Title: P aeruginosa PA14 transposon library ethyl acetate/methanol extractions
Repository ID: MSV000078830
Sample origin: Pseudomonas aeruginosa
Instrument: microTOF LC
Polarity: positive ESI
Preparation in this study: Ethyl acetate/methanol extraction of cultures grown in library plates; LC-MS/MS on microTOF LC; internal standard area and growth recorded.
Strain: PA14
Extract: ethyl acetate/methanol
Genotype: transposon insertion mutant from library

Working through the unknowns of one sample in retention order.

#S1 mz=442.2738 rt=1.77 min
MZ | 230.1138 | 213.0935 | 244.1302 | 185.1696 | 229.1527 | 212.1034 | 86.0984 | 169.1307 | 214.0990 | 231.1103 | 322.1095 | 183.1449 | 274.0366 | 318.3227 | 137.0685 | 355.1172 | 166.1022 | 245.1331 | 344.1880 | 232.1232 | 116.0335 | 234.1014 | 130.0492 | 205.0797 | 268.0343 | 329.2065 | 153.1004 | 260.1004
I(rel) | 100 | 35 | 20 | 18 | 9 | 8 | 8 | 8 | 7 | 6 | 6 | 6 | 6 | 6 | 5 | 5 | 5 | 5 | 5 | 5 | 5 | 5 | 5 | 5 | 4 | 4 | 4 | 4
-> Tentative composition C25H36N3O4+. The call may need more than this one scan. Confidence 0.58.
Assigned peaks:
- 260.1004 C13H14N3O3+ loss of C12H22O
- 244.1302 C10H18N3O4+ loss of C15H18
- 234.1014 C15H12N3+
- 231.1103 C13H15N2O2+
- 230.1138 C9H16N3O4+
- 229.1527 C11H21N2O3+
- 213.0935 C14H13O2+
- 212.1034 C9H14N3O3+
- 153.1004 C8H13N2O+
- 130.0492 C5H8NO3+
- 116.0335 C4H6NO3+

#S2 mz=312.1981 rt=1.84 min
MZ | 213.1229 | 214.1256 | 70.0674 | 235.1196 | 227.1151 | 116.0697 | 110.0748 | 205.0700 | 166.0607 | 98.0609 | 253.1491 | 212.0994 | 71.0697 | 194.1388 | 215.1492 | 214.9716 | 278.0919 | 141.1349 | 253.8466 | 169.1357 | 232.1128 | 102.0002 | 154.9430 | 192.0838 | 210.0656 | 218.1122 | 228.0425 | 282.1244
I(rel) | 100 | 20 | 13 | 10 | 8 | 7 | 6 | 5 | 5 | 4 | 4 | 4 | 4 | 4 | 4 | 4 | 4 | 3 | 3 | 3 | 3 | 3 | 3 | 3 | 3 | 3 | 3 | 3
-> Tentative composition C20H26NO2+. A better scan would help confirm this. Much of the strong signal is not assigned to this ion.

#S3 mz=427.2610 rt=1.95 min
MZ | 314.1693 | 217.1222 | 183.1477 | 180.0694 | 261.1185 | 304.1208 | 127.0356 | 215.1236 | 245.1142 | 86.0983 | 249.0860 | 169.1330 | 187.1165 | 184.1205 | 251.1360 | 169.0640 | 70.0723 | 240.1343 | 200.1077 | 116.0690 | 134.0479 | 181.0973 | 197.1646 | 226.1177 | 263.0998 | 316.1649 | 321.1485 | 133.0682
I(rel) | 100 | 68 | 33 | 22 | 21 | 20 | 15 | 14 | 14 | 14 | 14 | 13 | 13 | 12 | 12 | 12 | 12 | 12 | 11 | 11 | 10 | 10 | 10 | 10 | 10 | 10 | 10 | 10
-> C20H35N4O6+; most likely C20H34N4O6 as [M+H]+. No structure assigned. A better scan would help confirm this. Confidence 0.81.
Structure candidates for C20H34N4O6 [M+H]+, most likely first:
- CCC(C)C(N)C(=O)N1CCCC1C(=O)N1CCCC1C(=O)NC(C(=O)O)C(C)O (in silico) (0.10)
- CC(C)CC(N)C(=O)N1CCCC1C(=O)N1CCCC1C(=O)NC(C(=O)O)C(C)O (in silico) (0.05)
- not listed (0.85)
Assigned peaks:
- 316.1649 C17H22N3O3+ loss of C3H13NO3
- 314.1693 C14H24N3O5+ loss of C6H11NO
- 263.0998 C8H15N4O6+ loss of C12H20
- 261.1185 C9H17N4O5+ loss of C11H18O
- 245.1142 C10H17N2O5+ loss of C10H18N2O
- 240.1343 C11H18N3O3+ loss of C9H17NO3
- 226.1177 C10H16N3O3+
- 217.1222 C14H17O2+
- 200.1077 C13H14NO+
- 197.1646 C11H21N2O+
- 183.1477 C10H19N2O+
- 181.0973 C9H13N2O2+
- 169.1330 C9H17N2O+
- 169.0640 C12H9O+
- 86.0983 C5H12N+

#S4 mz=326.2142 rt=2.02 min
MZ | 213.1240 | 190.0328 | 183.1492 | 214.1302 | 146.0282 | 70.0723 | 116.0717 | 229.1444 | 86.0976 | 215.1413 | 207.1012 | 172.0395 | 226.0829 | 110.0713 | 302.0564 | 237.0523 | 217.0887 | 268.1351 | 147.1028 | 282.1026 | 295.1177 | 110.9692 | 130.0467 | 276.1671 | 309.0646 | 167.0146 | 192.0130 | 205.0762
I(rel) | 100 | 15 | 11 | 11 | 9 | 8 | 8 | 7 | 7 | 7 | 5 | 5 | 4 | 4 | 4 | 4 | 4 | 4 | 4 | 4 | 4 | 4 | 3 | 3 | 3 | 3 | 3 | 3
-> Tentative composition C21H28NO2+. A better scan would help confirm this. Much of the strong signal is not assigned to this ion.

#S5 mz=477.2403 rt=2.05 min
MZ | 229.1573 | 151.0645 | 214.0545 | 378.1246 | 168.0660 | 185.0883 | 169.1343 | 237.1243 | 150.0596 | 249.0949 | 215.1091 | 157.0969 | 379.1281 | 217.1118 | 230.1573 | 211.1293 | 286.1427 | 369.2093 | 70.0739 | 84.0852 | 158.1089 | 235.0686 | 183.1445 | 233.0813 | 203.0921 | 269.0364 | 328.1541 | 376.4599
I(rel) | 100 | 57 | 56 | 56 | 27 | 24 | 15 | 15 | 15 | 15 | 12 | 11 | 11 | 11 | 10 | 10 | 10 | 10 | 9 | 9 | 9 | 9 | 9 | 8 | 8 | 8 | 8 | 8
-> C20H37N4O7S+; most likely C20H36N4O7S as [M+H]+. No structure assigned. A better scan would help confirm this. Confidence 0.82.
Structure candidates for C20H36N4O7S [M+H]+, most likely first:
- CCC(C)C(NC(=O)C1CCCN1C(=O)C(CCS(C)=O)NC(=O)C(N)C(C)O)C(=O)O (in silico) (0.07)
- CC(C)CC(NC(=O)C1CCCN1C(=O)C(CCS(C)=O)NC(=O)C(N)C(C)O)C(=O)O (in silico) (0.03)
- not listed (0.90)
Assigned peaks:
- 230.1573 C12H24NOS+
- 217.1118 C8H17N4OS+
- 214.0545 C9H12NO3S+
- 211.1293 C7H19N2O5+
- 169.1343 C9H17N2O+
- 168.0660 C8H10NO3+
- 157.0969 C7H13N2O2+
- 150.0596 C5H12NO2S+

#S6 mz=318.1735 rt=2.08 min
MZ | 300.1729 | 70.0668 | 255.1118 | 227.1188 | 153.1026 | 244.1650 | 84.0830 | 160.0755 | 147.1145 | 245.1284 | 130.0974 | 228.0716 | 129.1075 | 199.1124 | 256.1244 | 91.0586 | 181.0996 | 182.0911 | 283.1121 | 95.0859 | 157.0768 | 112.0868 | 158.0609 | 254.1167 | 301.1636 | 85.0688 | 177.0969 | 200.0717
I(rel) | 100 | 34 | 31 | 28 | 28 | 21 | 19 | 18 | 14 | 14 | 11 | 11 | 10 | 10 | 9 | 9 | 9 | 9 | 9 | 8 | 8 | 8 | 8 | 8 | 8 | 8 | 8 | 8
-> Tentative composition C18H24NO4+. A better scan would help confirm this. Much of the strong signal is not assigned to this ion.

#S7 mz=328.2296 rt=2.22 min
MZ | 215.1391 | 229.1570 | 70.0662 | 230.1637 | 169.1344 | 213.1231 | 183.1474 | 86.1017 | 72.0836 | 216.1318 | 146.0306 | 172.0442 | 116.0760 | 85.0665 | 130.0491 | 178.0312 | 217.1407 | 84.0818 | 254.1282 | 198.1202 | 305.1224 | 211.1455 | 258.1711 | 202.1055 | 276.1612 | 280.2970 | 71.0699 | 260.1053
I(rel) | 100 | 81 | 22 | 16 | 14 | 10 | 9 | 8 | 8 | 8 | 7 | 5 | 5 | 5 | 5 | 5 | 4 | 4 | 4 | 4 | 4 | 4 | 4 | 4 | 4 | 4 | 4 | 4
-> Tentative composition C21H30NO2+. The call may need more than this one scan. Much of the strong signal is not assigned to this ion.

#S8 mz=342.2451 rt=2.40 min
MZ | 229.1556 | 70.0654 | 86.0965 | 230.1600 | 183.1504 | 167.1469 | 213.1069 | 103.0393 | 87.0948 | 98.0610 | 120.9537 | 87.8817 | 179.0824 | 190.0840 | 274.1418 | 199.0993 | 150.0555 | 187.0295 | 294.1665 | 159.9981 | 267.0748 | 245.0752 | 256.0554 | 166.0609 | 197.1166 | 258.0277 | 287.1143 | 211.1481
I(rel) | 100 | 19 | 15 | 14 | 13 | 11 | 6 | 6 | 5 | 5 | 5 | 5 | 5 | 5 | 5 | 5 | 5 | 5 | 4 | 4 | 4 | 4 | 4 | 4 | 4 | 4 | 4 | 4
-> Tentative composition C22H32NO2+. A better scan would help confirm this. Much of the strong signal is not assigned to this ion.

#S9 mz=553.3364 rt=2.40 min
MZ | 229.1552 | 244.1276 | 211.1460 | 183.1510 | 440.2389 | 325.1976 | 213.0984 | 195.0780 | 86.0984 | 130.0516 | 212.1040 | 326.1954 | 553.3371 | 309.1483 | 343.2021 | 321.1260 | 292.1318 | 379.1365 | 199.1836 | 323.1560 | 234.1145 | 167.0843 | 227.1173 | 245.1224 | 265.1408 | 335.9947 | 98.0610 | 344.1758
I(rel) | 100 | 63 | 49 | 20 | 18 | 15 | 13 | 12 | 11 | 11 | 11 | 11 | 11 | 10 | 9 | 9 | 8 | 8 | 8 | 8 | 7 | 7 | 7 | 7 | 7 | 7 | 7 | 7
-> C26H45N6O7+; most likely C26H44N6O7 as [M+H]+. No structure assigned. Class: Peptidomimetics. A better scan would help confirm this. Confidence 0.93.
Assigned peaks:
- 553.3371 C26H45N6O7+ (precursor)
- 440.2389 C21H34N3O7+ loss of C5H11N3
- 323.1560 C11H23N4O7+
- 309.1483 C9H21N6O6+
- 229.1552 C11H21N2O3+
- 227.1173 C14H15N2O+
- 212.1040 C9H14N3O3+
- 195.0780 C9H11N2O3+
- 183.1510 C10H19N2O+
- 167.0843 C13H11+
- 130.0516 C5H8NO3+
- 98.0610 C5H8NO+

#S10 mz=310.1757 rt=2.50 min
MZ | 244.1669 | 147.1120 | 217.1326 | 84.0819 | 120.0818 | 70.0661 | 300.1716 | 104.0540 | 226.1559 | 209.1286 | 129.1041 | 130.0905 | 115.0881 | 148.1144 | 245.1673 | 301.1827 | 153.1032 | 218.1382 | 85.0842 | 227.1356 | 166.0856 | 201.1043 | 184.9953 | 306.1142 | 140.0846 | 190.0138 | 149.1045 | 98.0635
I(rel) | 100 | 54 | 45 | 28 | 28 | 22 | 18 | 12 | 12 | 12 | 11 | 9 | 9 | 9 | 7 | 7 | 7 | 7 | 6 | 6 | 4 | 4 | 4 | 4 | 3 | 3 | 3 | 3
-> Tentative composition C15H24N3O4+. The call may need more than this one scan. Confidence 0.71.
Structure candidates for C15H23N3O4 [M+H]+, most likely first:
- Pro-Pro-Pro, O=C(O)C1CCCN1C(=O)C1CCCN1C(=O)C1CCCN1 (0.41)
- not listed (0.59)
Assigned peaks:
- 244.1669 C11H22N3O3+ loss of C4H2O
- 226.1559 C11H20N3O2+ loss of C4H4O2
- 217.1326 C13H17N2O+ loss of C2H7NO3
- 209.1286 C11H17N2O2+ loss of C4H7NO2
- 201.1043 C12H13N2O+ loss of C3H11NO3
- 166.0856 C9H12NO2+ loss of C6H12N2O2
- 153.1032 C8H13N2O+ loss of C7H11NO3
- 147.1120 C6H15N2O2+ loss of C9H9NO2
- 129.1041 C6H13N2O+ loss of C9H11NO3
- 120.0818 C8H10N+ loss of C7H14N2O4
- 115.0881 C5H11N2O+ loss of C10H13NO3
- 84.0819 C5H10N+
- 70.0661 C4H8N+

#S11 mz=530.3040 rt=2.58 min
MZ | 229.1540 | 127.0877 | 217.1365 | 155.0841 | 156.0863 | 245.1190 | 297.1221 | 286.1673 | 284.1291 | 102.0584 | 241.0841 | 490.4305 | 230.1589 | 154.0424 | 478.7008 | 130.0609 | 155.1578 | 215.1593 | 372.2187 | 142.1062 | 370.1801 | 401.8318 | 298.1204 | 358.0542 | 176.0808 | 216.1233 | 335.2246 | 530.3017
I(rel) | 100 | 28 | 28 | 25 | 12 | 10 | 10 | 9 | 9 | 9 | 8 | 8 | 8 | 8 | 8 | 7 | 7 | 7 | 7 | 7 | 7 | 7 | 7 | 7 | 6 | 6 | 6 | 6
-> C27H40N5O6+; most likely C27H39N5O6 as [M+H]+. No structure assigned. A better scan would help confirm this. Confidence 0.76.
Structure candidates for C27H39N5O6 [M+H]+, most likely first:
- CCC(C)C(NC(=O)C1CCCN1C(=O)CNC(=O)C1CCCN1C(=O)C(N)Cc1ccccc1)C(=O)O (0.26)
- CC(C)CC(NC(=O)C1CCCN1C(=O)CNC(=O)C1CCCN1C(=O)C(N)Cc1ccccc1)C(=O)O (in silico) (0.06)
- CCC(C)C(NC(=O)C1CCCN1C(=O)C(Cc1ccccc1)NC(=O)C1CCCN1C(=O)CN)C(=O)O (0.03)
- not listed (0.65)
Assigned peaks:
- 530.3017 C27H40N5O6+ (precursor)
- 372.2187 C22H30NO4+ loss of C5H10N4O2
- 298.1204 C16H16N3O3+
- 284.1291 C17H18NO3+
- 245.1190 C15H17O3+
- 229.1540 C11H21N2O3+
- 176.0808 C9H10N3O+
- 155.0841 C12H11+
- 130.0609 C4H8N3O2+
- 127.0877 C6H11N2O+

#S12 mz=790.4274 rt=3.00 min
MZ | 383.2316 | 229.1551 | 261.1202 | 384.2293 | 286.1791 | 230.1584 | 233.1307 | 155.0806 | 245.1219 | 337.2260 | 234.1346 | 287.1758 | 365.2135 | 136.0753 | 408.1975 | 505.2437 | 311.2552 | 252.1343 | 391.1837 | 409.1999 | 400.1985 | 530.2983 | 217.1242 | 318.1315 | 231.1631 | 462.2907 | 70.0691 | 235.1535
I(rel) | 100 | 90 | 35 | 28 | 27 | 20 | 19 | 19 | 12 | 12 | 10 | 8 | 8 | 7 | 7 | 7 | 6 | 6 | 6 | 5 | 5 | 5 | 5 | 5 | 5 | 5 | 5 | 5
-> Tentatively CCC(C)C(NC(=O)C1CCCN1C(=O)CNC(=O)C1CCCN1C(=O)C(Cc1ccccc1)NC(=O)C1CCCN1C(=O)C(N)Cc1ccc(O)cc1)C(=O)O or a related isomer (C41H55N7O9, [M+H]+). Confidence 0.67.
Structure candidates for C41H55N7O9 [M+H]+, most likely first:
- CCC(C)C(NC(=O)C1CCCN1C(=O)CNC(=O)C1CCCN1C(=O)C(Cc1ccccc1)NC(=O)C1CCCN1C(=O)C(N)Cc1ccc(O)cc1)C(=O)O (0.67)
- not listed (0.33)
Assigned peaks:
- 287.1758 C17H23N2O2+
- 252.1343 C12H18N3O3+
- 229.1551 C11H21N2O3+
- 217.1242 C14H17O2+
- 155.0806 C7H11N2O2+
- 136.0753 C8H10NO+

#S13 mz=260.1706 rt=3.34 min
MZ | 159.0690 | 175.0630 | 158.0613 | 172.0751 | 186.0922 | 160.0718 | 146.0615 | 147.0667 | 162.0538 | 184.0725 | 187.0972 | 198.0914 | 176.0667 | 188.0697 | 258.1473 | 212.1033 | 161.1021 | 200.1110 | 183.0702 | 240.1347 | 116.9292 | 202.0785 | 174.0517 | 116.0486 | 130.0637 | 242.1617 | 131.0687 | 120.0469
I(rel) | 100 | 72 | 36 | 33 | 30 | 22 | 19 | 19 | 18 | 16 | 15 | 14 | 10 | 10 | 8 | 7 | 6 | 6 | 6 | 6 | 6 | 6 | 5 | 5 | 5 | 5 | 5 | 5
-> Reads as calcium adduct ion (CaC15H26N+). A better scan would help confirm this. Confidence 0.72.

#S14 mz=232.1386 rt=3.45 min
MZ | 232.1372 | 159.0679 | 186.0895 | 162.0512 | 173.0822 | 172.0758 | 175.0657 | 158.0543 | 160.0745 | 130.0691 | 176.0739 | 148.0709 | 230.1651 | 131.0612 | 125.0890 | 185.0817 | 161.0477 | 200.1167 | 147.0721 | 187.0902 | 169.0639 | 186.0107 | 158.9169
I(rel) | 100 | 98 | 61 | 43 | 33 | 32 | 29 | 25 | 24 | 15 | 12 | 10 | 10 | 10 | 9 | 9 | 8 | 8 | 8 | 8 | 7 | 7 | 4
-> Reads as calcium adduct ion (CaC13H22N+). A better scan would help confirm this. Confidence 0.68.

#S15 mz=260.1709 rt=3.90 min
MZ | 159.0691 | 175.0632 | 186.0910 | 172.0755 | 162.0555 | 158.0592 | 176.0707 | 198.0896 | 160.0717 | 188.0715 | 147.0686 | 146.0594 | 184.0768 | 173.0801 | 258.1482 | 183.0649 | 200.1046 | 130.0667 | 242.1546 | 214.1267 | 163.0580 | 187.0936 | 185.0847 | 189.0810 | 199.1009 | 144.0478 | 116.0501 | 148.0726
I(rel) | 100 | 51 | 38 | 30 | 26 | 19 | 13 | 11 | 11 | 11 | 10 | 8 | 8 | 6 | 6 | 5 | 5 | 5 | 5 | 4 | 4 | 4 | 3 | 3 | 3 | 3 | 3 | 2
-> Reads as calcium adduct ion (CaC15H26N+). Confidence 0.70.

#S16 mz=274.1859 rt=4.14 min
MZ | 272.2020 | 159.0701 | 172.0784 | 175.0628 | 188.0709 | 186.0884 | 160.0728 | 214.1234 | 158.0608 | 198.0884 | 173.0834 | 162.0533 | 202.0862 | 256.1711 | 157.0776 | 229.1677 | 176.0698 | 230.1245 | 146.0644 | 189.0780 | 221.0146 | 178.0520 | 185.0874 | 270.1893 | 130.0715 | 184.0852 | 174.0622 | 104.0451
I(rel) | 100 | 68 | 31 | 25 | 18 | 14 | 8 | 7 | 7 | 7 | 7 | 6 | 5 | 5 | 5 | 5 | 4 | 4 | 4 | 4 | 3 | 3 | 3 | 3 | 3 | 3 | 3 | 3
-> Reads as calcium adduct ion (CaC16H28N+). A better scan would help confirm this. Confidence 0.66.

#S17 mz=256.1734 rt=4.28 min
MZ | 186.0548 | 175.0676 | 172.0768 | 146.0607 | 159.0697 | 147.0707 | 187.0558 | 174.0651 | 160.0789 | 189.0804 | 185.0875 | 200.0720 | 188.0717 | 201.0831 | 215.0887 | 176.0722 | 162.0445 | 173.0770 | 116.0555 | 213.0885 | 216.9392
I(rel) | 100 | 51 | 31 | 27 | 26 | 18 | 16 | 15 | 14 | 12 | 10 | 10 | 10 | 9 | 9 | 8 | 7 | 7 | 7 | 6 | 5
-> Tentative composition C17H22NO+. Much of the strong signal is not assigned to this ion.

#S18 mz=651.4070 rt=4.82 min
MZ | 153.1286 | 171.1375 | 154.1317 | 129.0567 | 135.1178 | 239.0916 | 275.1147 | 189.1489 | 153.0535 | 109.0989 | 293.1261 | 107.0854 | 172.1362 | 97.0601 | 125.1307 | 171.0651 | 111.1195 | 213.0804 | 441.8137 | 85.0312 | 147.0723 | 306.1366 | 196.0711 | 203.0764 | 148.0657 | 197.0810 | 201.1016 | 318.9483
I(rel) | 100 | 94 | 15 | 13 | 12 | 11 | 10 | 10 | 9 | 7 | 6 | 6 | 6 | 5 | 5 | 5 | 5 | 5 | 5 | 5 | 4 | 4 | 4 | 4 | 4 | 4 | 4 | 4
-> Tentative composition C36H59O10+. A better scan would help confirm this. Confidence 0.55.
Assigned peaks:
- 293.1261 C12H21O8+
- 275.1147 C12H19O7+
- 239.0916 C12H15O5+
- 189.1489 C10H21O3+
- 171.1375 C10H19O2+
- 171.0651 C8H11O4+
- 153.1286 C10H17O+
- 153.0535 C8H9O3+
- 135.1178 C10H15+
- 125.1307 C9H17+
- 107.0854 C8H11+

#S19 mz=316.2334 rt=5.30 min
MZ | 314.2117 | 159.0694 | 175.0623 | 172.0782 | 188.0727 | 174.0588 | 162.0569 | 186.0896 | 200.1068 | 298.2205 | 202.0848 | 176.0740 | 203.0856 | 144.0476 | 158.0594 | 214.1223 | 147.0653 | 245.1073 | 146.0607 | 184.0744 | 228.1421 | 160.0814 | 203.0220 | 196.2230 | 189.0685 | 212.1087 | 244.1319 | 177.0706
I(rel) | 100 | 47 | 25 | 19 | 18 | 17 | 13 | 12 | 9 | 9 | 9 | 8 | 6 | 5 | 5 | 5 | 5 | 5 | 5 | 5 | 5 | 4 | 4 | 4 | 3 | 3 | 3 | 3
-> Reads as magnesium adduct ion (MgC16H33N2ONa+). Confidence 0.55.
